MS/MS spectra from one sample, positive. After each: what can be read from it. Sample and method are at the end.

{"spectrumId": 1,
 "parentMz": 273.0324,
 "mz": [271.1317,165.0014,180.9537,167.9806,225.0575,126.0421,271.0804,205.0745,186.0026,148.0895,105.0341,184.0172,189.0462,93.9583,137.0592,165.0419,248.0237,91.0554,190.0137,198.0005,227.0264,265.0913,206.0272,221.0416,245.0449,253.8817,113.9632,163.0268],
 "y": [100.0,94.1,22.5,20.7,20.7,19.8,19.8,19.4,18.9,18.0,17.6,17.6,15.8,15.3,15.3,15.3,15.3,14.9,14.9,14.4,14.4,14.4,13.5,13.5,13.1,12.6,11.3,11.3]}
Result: Losses from the precursor: CH2O2 to 227.0264, C2H5NO2 to 198.0005. tR 2.0 min.

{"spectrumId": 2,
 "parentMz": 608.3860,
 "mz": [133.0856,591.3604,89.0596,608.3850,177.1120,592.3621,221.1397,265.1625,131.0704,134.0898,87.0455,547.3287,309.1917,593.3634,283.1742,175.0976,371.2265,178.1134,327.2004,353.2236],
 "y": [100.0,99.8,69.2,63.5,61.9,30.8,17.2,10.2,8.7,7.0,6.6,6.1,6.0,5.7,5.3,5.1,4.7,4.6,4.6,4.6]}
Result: Likely HO-PEG13-OH, OCCOCCOCCOCCOCCOCCOCCOCCOCCOCCOCCOCCOCCO (C26H54O14, [M+NH4]+). Likely class: Organooxygen compounds. Estimated probability 0.86. tR 2.3 min.
Structure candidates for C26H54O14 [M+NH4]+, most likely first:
- 86% HO-PEG13-OH, OCCOCCOCCOCCOCCOCCOCCOCCOCCOCCOCCOCCOCCO
- 14% other

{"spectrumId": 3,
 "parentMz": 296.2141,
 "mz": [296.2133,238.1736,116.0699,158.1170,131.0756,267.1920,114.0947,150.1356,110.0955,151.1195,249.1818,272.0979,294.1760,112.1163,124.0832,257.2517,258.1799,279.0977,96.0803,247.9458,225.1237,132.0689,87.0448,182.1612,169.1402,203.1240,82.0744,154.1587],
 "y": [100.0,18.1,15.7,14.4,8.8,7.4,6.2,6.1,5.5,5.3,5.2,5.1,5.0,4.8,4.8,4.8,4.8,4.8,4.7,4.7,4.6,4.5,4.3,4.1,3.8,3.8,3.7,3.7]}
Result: Small ions: 154.1587 C10H20N+, 96.0803 C6H10N+. tR 2.5 min.

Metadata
Organism or sample type: Homo sapiens
MS platform: maXis
Extract: 90% ethanol
Material: feces (swab extract)
Method: RP C18 LC-MS/MS positive, maXis qTOF
Data set: AMG 500 antibiotics 09222016
